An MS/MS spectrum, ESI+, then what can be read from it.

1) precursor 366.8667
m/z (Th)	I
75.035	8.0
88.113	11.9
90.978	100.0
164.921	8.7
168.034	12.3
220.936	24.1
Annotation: Likely inorganic or metal-containing ion. A better scan would help confirm this. Estimated probability 0.78. Retention 22.3 min. Collision energy 25.

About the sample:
Species: Mus musculus
MS platform: Thermo Q Exactive Plus Orbitrap
Study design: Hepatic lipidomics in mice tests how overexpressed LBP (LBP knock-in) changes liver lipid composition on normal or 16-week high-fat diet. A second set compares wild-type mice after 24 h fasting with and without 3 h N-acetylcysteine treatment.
This injection: material: liver; treatment: high-fat diet; time: 16 weeks; genotype: wild type; method: positive mode, reversed phase C18
Project: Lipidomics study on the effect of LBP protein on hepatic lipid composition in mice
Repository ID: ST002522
